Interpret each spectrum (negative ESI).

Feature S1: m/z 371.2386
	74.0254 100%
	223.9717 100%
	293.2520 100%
Ion formula probably C15H35N2O8-. It comes off at 2.0 min.

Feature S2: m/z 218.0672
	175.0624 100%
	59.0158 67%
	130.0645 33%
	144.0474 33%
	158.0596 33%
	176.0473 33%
Ion formula probably C9H8N5O2-. A better scan would help confirm this. Estimated probability 0.73. It comes off at 1.8 min.
Assigned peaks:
- 158.0596 = C8H6N4-•
- 175.0624 = C8H7N4O- (loss of HNCO)
- 176.0473 = C8H6N3O2- (loss of CH2N2)

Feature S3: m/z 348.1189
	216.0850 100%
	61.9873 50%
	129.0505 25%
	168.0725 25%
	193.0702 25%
Ion formula probably C16H18N3O6-. A better scan would help confirm this. Some main peaks are unassigned, so the spectrum may be mixed. The spectrum may be mixed. It comes off at 1.9 min.

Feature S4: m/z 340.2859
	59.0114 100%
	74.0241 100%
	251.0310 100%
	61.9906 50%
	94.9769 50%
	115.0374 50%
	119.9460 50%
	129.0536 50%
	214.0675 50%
Ion formula probably C20H38NO3-. Some main peaks are unassigned, so the spectrum may be mixed. The spectrum may be mixed. It comes off at 2.0 min.

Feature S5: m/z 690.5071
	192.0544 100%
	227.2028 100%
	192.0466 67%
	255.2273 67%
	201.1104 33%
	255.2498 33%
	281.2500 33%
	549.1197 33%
Likely CCCCCCCCCCCCCCCC(=O)OC(COC(=O)CCCCCCCCCCCCC)COP(=O)(O)OCCN(C)C or a close isomer (C37H74NO8P, [M-H]-). It comes off at 2.0 min.

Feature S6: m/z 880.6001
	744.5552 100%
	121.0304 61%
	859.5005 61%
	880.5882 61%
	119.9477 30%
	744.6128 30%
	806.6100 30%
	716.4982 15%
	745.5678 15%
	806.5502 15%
Ion formula probably C49H87NO10P-. A better scan would help confirm this. It comes off at 1.9 min.

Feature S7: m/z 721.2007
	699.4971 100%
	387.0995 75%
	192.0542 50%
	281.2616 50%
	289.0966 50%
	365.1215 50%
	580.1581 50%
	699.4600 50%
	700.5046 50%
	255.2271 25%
Ion formula probably C30H34BrN12O5-. A better scan would help confirm this. Estimated probability 0.64. It comes off at 2.0 min.
Possible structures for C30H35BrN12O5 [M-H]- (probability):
- Brostallicin, C=C(Br)C(=O)Nc1cc(C(=O)Nc2cc(C(=O)Nc3cc(C(=O)Nc4cc(C(=O)NCCNC(=N)N)n(C)c4)n(C)c3)n(C)c2)n(C)c1 (13%)
- none of these (87%)
Assigned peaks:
- 192.0542 = C9H8N2O3-•

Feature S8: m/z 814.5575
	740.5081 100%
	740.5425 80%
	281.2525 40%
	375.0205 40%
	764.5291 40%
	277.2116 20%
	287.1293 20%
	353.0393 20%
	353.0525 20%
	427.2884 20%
Ion formula probably C44H81NO10P-. The spectrum may be mixed. It comes off at 1.9 min.

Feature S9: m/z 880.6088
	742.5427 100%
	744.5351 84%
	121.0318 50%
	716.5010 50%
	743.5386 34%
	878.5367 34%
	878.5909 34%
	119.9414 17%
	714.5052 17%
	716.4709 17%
Ion formula probably C49H87NO10P-. A better scan would help confirm this. Estimated probability 0.75. It comes off at 2.0 min.
Assigned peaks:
- 716.5010 = C42H71NO6P-
- 743.5386 = C45H76O6P-
- 744.5351 = C44H75NO6P-

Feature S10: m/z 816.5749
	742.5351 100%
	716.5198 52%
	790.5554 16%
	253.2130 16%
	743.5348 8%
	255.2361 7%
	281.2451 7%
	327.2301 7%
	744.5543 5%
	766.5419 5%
Likely formula C42H80NO8P ([M+CH3COO]-, ion C44H83NO10P-). Likely class: Glycerophospholipids. Estimated probability 0.88. It comes off at 2.0 min.
Assigned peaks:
- 716.5198 = C39H75NO8P-
- 742.5351 = C41H77NO8P- (loss of C3H6O2)
- 744.5543 = C41H79NO8P- (loss of C3H4O2)
- 790.5554 = C42H81NO10P- (loss of C2H2)

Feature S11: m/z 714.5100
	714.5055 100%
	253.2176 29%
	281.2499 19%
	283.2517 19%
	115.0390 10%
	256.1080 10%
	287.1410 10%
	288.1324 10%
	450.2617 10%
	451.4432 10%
Likely formula C39H74NO8P ([M-H]-, ion C39H73NO8P-). Likely class: Glycerophospholipids. Estimated probability 0.87. It comes off at 1.9 min.
Assigned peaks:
- 115.0390 = C5H7O3-
- 253.2176 = C16H29O2-
- 281.2499 = C18H33O2-
- 287.1410 = C14H24O4P-
- 450.2617 = C21H41NO7P-
- 714.5055 = precursor

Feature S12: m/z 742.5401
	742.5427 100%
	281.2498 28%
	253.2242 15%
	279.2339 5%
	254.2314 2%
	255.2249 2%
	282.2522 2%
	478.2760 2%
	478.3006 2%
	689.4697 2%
Likely formula C41H78NO8P ([M-H]-, ion C41H77NO8P-). Likely class: Glycerophospholipids. Estimated probability 0.94. It comes off at 2.0 min.
Assigned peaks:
- 279.2339 = C18H31O2-
- 281.2498 = C18H33O2-
- 742.5427 = precursor

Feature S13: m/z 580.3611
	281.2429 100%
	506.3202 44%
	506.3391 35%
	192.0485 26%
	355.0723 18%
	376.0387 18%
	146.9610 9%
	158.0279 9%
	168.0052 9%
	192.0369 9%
Ion formula probably C28H55NO9P-. A better scan would help confirm this. It comes off at 2.0 min.

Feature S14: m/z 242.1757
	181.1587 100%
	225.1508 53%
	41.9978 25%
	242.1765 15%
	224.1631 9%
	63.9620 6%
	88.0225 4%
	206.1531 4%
Likely formula C13H25NO3 ([M-H]-, ion C13H24NO3-). Likely class: Fatty Acyls. A better scan would help confirm this. Estimated probability 0.92. It comes off at 1.9 min.
Possible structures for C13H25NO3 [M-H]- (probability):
- 13-amino-13-oxotridecanoic acid, NC(=O)CCCCCCCCCCCC(=O)O (in silico) (14%)
- none of these (86%)
Assigned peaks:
- 41.9978 = CNO-
- 181.1587 = C12H21O- (loss of CH3NO2)
- 242.1765 = precursor

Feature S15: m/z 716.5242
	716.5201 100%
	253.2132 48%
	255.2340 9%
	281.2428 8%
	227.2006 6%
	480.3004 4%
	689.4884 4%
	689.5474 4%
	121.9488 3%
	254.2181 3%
Ion formula C39H75NO8P-; adduct and structure open. It comes off at 1.9 min.

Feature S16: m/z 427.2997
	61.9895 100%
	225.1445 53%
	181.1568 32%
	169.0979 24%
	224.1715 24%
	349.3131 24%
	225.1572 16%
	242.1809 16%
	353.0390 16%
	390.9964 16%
Formula: undetermined. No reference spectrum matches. It comes off at 1.9 min.

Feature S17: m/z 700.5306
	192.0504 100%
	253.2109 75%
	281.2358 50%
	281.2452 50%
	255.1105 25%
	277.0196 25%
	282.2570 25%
Ion formula probably C39H75NO7P-. It comes off at 1.9 min.

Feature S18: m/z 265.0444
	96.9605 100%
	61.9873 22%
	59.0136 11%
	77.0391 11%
Reads as inorganic or metal-containing ion. Estimated probability 0.80. The spectrum may be mixed. It comes off at 1.9 min.

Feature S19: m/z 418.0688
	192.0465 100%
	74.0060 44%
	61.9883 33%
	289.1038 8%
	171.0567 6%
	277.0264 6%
Candidate ion formulas, none certain: C16H15F3N3O5S- 0.40. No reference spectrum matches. It comes off at 2.1 min.

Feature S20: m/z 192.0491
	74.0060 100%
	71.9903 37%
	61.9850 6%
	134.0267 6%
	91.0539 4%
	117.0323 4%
Likely formula C10H11NOS ([M-H]-, ion C10H10NOS-). Likely class: Benzene and substituted derivatives. A better scan would help confirm this. Estimated probability 0.90. It comes off at 2.1 min.
Possible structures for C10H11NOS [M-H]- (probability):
- N-ethanethioyl-2-phenylacetamide, CC(=S)NC(=O)Cc1ccccc1 (18%)
- O=C(Cc1ccccc1)NC=CS (in silico) (9%)
- none of these (73%)
Assigned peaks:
- 71.9903 = C2H2NS-
- 74.0060 = C2H4NS-

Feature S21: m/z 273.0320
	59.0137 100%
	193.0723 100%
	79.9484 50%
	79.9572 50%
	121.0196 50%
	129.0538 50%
Tentatively Ensulizole, O=S(=O)(O)c1ccc2nc(-c3ccccc3)[nH]c2c1 (C13H10N2O3S, [M-H]-). It comes off at 1.9 min.

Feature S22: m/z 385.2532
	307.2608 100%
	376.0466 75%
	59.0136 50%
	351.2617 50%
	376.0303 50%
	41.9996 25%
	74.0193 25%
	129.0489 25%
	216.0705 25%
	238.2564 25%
Ion formula C20H37N2O3S-; adduct and structure open. A better scan would help confirm this. Some main peaks are unassigned, so the spectrum may be mixed. It comes off at 1.9 min.

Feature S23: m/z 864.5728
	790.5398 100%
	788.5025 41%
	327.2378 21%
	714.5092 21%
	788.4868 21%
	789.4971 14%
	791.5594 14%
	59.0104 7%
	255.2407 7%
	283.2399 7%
Likely formula C46H80NO8P ([M+CH3COO]-, ion C48H83NO10P-). Likely class: Glycerophospholipids. Estimated probability 0.85. It comes off at 1.8 min.
Assigned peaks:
- 788.5025 = C45H73O9P-•
- 789.4971 = C44H72NO9P-•
- 790.5398 = C45H77NO8P- (loss of C3H6O2)
- 791.5594 = C46H80O8P- (loss of C2H3NO2)

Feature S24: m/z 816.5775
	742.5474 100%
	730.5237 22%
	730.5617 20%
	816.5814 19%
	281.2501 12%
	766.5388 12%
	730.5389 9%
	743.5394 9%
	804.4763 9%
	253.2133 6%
Ion formula C44H83NO10P-; adduct and structure open. It comes off at 1.9 min.

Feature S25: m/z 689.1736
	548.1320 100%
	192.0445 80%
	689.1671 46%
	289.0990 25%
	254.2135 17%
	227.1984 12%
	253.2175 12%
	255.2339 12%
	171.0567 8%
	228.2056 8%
Ion formula probably C32H34N4NaO8S2-. Another ion of the same compound would help confirm this. Estimated probability 0.68. The spectrum may be mixed. It comes off at 2.1 min.

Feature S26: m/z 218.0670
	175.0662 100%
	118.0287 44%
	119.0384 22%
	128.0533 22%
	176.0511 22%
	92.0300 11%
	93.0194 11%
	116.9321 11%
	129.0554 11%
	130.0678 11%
Ion formula probably C9H8N5O2-. A better scan would help confirm this. Some main peaks are unassigned, so the spectrum may be mixed. It comes off at 1.8 min.

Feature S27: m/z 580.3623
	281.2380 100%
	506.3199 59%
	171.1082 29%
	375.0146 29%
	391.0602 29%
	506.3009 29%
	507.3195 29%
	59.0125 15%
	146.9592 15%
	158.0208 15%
Ion formula probably C28H55NO9P-. A better scan would help confirm this. It comes off at 1.9 min.

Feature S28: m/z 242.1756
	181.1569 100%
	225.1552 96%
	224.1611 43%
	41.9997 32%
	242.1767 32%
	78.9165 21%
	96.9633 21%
Ion formula C13H24NO3-; adduct and structure open. A better scan would help confirm this. Some main peaks are unassigned, so the spectrum may be mixed. It comes off at 1.7 min.

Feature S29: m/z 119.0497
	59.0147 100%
Ion formula probably C8H7O-. A better scan would help confirm this. Some main peaks are unassigned, so the spectrum may be mixed. It comes off at 1.9 min.

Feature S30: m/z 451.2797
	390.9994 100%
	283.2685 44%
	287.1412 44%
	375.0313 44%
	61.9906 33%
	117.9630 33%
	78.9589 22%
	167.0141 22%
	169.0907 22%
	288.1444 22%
Ion formula probably C22H44O7P-. A better scan would help confirm this. Some main peaks are unassigned, so the spectrum may be mixed. It comes off at 1.8 min.

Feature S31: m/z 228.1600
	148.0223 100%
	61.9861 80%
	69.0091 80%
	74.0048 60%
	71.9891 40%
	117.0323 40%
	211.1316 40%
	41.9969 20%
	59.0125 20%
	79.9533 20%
Formula: undetermined. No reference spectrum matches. The spectrum may be mixed. It comes off at 2.1 min.

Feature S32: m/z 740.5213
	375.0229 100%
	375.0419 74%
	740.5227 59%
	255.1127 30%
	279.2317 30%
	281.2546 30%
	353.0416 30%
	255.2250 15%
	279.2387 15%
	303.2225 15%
Ion formula probably C41H75NO8P-. It comes off at 1.8 min.

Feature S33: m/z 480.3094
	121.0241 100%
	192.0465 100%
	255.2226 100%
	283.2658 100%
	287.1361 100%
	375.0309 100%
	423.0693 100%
Ion formula probably C23H47NO7P-. The spectrum may be mixed. It comes off at 2.0 min.

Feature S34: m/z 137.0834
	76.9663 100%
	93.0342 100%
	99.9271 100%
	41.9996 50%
Ion formula probably C6H9N4-. Some main peaks are unassigned, so the spectrum may be mixed. The spectrum may be mixed. It comes off at 2.1 min.

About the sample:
Organism or sample type: Homo sapiens
Acquired on: ABI Sciex 6600 TripleTOF
Material: Cultured cells
Genotype: circLARP2 knockout
Strain: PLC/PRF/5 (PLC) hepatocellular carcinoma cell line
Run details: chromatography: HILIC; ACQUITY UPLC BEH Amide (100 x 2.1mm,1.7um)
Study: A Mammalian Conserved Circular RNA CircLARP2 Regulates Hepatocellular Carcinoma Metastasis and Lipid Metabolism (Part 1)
